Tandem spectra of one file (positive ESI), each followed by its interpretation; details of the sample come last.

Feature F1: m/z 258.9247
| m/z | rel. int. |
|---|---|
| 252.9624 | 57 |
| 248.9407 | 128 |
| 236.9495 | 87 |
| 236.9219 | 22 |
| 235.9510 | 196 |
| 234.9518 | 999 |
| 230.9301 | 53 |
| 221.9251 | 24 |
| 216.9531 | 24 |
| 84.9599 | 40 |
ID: Likely inorganic or metal-containing ion. tR 3.1 min.

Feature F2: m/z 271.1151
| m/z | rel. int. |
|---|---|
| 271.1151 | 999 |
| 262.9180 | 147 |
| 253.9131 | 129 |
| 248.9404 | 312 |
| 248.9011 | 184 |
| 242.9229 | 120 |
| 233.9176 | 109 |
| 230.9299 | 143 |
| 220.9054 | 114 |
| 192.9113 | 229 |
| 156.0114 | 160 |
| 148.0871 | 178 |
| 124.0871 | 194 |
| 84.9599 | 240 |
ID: Likely inorganic or metal-containing ion. tR 3.1 min.

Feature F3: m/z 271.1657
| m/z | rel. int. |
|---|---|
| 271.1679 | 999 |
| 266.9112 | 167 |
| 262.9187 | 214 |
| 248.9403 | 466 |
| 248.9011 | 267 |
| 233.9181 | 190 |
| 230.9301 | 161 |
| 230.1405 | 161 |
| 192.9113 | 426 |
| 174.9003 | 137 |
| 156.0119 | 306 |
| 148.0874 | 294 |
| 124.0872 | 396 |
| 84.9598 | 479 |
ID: Composition C13H23N2O4+; not identified further. A better scan would help confirm this. Much of the strong signal is not assigned to this ion. tR 3.1 min.

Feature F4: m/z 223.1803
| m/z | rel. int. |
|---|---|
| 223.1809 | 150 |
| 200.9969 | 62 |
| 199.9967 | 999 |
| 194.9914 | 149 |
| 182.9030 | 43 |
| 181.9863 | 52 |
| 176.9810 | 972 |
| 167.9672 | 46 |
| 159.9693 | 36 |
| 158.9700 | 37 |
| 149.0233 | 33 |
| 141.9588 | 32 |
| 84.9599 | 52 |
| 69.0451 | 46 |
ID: Composition C13H23N2O+; not identified further. A better scan would help confirm this. Much of the strong signal is not assigned to this ion. tR 3.1 min.

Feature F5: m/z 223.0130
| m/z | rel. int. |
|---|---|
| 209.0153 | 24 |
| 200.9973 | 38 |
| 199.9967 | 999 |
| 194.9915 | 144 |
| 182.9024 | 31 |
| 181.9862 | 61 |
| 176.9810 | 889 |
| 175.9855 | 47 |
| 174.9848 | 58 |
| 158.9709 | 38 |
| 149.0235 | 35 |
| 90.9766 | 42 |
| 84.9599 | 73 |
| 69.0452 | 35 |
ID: Likely metal adduct ion. tR 3.1 min.

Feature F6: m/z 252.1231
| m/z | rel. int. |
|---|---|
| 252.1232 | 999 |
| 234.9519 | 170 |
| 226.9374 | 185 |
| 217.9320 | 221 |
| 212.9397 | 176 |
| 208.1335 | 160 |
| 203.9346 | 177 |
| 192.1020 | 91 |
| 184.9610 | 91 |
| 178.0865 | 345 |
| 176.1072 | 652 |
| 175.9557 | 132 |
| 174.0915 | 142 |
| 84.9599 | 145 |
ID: C13H18NO4+; most likely C13H17NO4 as [M+H]+. No structure assigned. tR 3.2 min.
Fragment ions: 252.1232 C13H18NO4+ precursor; 208.1335 C12H18NO2+ (loss of CO2); 192.1020 C11H14NO2+ (loss of C2H4O2); 178.0865 C10H12NO2+ (loss of C3H6O2); 176.1072 C11H14NO+ (loss of C2H4O3); 174.0915 C11H12NO+ (loss of C2H6O3)

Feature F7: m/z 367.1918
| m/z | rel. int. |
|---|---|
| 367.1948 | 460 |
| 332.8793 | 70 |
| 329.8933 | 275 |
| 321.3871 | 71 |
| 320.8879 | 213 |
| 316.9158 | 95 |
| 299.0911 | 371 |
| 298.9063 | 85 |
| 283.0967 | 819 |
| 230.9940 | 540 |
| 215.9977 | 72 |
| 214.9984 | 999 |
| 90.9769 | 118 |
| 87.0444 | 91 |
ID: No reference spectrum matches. No confident formula. By mass alone: 87.0444 C4H7O2+. tR 3.2 min.

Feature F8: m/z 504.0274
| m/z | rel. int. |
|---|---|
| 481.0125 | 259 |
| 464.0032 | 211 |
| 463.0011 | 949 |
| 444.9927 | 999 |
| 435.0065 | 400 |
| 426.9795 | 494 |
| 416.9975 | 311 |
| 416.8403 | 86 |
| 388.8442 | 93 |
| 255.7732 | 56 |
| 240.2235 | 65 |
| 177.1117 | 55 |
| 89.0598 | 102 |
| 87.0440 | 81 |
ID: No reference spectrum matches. Candidate ion formulas, none certain: C12H21NNaO15P2+ (74% of fragment height). By mass alone: 89.0598 C4H9O2+, 87.0440 C4H7O2+. tR 3.2 min.

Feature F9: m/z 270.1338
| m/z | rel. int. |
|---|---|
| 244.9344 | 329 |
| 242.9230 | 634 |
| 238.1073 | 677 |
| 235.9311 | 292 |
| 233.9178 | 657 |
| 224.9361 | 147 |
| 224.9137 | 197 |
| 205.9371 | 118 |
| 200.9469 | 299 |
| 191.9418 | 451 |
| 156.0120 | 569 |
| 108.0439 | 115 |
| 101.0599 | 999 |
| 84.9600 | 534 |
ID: Tentative composition C13H20NO5+. A better scan would help confirm this. Much of the strong signal is not assigned to this ion. tR 3.3 min.

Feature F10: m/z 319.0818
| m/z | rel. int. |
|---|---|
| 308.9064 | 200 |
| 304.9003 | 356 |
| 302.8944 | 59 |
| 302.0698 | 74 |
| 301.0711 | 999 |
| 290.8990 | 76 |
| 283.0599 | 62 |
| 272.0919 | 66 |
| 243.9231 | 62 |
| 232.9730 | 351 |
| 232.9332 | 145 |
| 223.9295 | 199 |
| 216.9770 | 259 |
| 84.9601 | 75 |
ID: Tentative composition C16H15O7+. tR 3.3 min.

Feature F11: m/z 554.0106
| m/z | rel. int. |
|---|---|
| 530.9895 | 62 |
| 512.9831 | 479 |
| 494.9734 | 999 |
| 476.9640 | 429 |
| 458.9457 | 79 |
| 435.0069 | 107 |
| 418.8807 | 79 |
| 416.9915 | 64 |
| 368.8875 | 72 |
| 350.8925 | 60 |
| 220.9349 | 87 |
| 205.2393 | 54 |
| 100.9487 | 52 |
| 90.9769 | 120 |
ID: Likely inorganic or metal-containing ion. tR 3.3 min.

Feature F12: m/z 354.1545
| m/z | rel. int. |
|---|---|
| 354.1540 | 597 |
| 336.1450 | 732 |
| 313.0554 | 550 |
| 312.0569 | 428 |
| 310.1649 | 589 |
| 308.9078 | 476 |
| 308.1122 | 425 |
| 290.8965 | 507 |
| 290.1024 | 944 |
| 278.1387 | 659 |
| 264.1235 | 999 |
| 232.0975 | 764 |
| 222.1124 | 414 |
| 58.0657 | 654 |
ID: C17H24NO7+; most likely C17H23NO7 as [M+H]+. No structure assigned. tR 3.4 min.
Fragment ions: 354.1540 C17H24NO7+ precursor; 336.1450 C17H22NO6+ (loss of H2O); 310.1649 C16H24NO5+ (loss of CO2); 308.1122 C15H18NO6+ (loss of C2H6O); 290.1024 C15H16NO5+ (loss of C2H8O2); 278.1387 C15H20NO4+ (loss of C2H4O3); 264.1235 C14H18NO4+ (loss of C3H6O3); 232.0975 C13H14NO3+ (loss of C4H10O4); 222.1124 C12H16NO3+ (loss of C5H8O4); 58.0657 C3H8N+

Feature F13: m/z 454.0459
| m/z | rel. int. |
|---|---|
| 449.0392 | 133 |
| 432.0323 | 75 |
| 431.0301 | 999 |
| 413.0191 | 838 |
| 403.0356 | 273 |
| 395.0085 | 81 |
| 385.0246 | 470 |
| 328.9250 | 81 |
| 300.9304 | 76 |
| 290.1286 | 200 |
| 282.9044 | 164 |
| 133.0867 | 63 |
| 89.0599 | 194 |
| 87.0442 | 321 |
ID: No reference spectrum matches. No confident formula. By mass alone: 89.0599 C4H9O2+, 87.0442 C4H7O2+. tR 3.4 min.

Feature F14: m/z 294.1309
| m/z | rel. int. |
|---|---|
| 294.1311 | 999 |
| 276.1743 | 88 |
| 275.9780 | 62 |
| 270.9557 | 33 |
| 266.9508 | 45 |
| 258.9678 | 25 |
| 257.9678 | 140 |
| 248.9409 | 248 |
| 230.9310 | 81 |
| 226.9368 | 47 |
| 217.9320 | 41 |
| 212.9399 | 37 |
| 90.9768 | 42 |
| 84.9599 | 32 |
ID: Composition C13H21NNaO5+; not identified further. This ion alone may not settle the call. tR 3.4 min.

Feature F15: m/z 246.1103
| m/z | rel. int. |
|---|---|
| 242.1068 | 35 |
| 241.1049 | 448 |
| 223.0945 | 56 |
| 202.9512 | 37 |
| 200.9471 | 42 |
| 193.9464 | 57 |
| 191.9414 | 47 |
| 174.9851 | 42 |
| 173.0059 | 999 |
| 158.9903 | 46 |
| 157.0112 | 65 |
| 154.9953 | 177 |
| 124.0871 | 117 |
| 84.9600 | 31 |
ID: Tentative composition C14H16NO3+. A better scan would help confirm this. Much of the strong signal is not assigned to this ion. tR 3.4 min.

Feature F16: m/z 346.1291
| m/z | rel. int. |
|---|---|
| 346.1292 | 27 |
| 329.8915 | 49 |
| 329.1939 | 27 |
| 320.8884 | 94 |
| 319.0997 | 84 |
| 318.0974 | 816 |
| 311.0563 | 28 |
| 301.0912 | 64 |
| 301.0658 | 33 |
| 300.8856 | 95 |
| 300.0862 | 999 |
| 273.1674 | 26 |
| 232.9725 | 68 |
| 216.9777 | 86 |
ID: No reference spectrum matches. Candidate ion formulas, none certain: C19H24NOS2+ (40% of fragment height). Losses from the precursor: C2H4 to 318.0974, C2H6O to 300.0862. tR 3.5 min.

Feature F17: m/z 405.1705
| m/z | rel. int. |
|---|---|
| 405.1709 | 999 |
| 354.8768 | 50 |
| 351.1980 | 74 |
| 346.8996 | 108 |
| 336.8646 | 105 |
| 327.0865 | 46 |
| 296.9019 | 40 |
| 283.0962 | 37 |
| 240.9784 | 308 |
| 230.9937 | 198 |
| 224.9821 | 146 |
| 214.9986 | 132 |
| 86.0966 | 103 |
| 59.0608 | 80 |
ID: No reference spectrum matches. No confident formula. By mass alone: 86.0966 C5H12N+, 59.0608 C2H7N2+. tR 3.5 min.

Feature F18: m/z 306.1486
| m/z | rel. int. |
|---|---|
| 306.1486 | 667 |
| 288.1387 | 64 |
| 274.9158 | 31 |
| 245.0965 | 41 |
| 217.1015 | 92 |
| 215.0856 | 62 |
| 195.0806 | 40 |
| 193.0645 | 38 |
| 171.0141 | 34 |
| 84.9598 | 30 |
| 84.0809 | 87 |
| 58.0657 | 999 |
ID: Tentative composition C20H20NO2+. tR 3.5 min.
Fragment ions: 306.1486 C20H20NO2+ precursor; 288.1387 C20H18NO+ (loss of H2O); 245.0965 C18H13O+ (loss of C2H7NO); 217.1015 C17H13+ (loss of C3H7NO2); 215.0856 C17H11+ (loss of C3H9NO2); 195.0806 C14H11O+ (loss of C6H9NO); 84.0809 C5H10N+; 58.0657 C3H8N+

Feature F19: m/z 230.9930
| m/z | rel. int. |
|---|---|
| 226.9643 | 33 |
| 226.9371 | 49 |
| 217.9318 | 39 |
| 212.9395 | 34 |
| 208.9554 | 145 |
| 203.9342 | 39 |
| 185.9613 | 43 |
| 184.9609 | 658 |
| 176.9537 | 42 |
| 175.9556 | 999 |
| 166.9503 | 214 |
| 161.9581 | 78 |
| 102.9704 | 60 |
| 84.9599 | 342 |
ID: Likely inorganic or metal-containing ion. tR 3.5 min.

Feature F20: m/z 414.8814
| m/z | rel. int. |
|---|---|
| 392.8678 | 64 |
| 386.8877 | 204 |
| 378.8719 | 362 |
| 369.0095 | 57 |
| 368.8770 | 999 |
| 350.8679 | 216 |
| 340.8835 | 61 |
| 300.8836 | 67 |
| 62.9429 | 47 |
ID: Tentative composition C14H9Br2O5+. tR 3.6 min.
Fragment ions: 386.8877 C13H9Br2O4+ (loss of CO); 368.8770 C13H7Br2O3+ (loss of CH2O2); 350.8679 C13H5Br2O2+ (loss of CH2O2 + H2O); 340.8835 C12H7Br2O2+ (loss of C2H2O3); 300.8836 C10H7Br2O+ (loss of C4H2O4)

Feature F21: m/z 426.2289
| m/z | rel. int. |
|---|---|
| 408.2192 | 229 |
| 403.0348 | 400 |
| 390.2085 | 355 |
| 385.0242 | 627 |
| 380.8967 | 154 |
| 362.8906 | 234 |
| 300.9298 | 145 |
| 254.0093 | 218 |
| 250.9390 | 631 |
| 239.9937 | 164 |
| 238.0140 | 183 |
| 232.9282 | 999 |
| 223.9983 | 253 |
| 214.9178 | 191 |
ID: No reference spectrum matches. No confident formula. Losses from the precursor: H2O to 408.2192, 2 H2O to 390.2085. tR 3.6 min.

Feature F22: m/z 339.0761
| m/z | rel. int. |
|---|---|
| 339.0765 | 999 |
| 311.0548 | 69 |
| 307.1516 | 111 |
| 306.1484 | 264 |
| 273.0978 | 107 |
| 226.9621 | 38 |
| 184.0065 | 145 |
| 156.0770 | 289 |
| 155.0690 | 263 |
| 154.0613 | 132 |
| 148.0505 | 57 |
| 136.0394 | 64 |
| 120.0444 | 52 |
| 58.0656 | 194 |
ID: Tentatively COc1cc(NS(=O)(=O)c2ccc(NC=O)cc2)nc(OC)n1 or a related isomer (C13H14N4O5S, [M+H]+). tR 3.7 min.
Fragment ions: 339.0765 C13H15N4O5S+ precursor; 273.0978 C13H13N4O3+ (loss of H2O2S); 184.0065 C7H6NO3S+ (loss of C6H9N3O2); 156.0770 C6H10N3O2+ (loss of C7H5NO3S); 154.0613 C6H8N3O2+ (loss of C7H7NO3S); 148.0505 C7H6N3O+ (loss of C6H9NO4S); 136.0394 C7H6NO2+; 120.0444 C7H6NO+; 58.0656 C3H8N+
Candidates for C13H14N4O5S [M+H]+, with the chance of each: COc1cc(NS(=O)(=O)c2ccc(NC=O)cc2)nc(OC)n1 0.41; COc1cc(OC)nc(NS(=O)(=O)c2ccc(NC=O)cc2)n1 (in silico) 0.08; not listed 0.51

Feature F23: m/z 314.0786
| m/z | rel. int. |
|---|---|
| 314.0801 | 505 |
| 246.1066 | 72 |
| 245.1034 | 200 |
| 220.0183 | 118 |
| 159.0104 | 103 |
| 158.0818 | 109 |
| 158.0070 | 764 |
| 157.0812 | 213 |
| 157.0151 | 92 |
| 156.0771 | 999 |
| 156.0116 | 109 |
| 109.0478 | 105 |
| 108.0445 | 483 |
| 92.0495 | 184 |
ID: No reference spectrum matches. No confident formula. By mass alone: 92.0495 C6H6N+. tR 3.8 min.

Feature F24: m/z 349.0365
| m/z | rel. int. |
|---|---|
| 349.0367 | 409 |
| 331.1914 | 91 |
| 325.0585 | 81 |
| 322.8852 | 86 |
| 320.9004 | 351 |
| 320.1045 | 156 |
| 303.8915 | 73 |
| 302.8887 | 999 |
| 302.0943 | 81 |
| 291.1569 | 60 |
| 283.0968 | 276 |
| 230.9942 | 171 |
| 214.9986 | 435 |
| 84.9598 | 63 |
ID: Composition C12H14KN4O4S+; not identified further. This ion alone may not settle the call. tR 3.8 min.

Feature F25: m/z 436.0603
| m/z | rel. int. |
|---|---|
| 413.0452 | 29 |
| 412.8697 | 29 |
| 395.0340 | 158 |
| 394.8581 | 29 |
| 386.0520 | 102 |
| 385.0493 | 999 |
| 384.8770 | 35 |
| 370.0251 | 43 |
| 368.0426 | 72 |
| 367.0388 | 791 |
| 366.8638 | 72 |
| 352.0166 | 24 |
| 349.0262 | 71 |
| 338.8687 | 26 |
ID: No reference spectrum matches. Candidate ion formulas, none certain: C21H14N3O6S+ (70% of fragment height). tR 3.8 min.

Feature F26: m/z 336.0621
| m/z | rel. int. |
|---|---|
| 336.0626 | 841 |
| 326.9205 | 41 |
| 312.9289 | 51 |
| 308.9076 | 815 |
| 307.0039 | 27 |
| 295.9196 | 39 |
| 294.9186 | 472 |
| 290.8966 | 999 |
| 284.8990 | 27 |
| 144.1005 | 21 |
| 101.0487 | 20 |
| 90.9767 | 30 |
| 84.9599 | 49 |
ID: Likely inorganic or metal-containing ion. tR 3.8 min.

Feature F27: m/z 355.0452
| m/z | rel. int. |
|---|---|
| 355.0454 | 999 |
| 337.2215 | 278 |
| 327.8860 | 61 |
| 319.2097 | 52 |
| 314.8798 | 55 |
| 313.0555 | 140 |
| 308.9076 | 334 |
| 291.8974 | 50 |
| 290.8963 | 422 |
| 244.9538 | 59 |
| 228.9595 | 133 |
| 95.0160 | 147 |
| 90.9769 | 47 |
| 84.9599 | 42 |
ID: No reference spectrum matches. No confident formula. tR 3.8 min.

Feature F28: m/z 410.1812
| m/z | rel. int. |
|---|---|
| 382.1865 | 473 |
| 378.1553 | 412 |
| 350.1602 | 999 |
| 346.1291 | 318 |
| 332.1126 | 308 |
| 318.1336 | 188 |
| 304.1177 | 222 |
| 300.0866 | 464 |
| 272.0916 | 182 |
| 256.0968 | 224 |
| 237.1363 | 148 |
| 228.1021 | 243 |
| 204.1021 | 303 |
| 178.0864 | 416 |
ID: C20H28NO8+; most likely C20H27NO8 as [M+H]+. No structure assigned. tR 3.8 min.
Fragment ions: 382.1865 C19H28NO7+ (loss of CO); 378.1553 C19H24NO7+ (loss of CH4O); 350.1602 C18H24NO6+ (loss of C2H4O2); 346.1291 C18H20NO6+ (loss of C2H8O2); 332.1126 C17H18NO6+ (loss of C3H10O2); 318.1336 C17H20NO5+ (loss of C3H8O3); 304.1177 C16H18NO5+ (loss of C4H10O3); 228.1021 C14H14NO2+ (loss of C6H14O6); 204.1021 C12H14NO2+; 178.0864 C10H12NO2+

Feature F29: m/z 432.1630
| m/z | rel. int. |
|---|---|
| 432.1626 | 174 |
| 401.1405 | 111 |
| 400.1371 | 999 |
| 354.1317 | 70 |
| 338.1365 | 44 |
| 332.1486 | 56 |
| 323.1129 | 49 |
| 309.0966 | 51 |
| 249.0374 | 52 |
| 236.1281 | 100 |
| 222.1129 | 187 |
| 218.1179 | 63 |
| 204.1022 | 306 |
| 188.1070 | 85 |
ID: C20H27NNaO8+; most likely C20H27NO8 as [M+Na]+. No structure assigned. This ion alone may not settle the call. tR 3.8 min.
Fragment ions: 432.1626 C20H27NNaO8+ precursor; 400.1371 C19H23NNaO7+ (loss of CH4O); 249.0374 C10H10NaO6+ (loss of C10H17NO2); 236.1281 C13H18NO3+ (loss of C7H9NaO5); 222.1129 C12H16NO3+; 218.1179 C13H16NO2+; 204.1022 C12H14NO2+; 188.1070 C12H14NO+

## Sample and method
MS platform: Q Exactive
Study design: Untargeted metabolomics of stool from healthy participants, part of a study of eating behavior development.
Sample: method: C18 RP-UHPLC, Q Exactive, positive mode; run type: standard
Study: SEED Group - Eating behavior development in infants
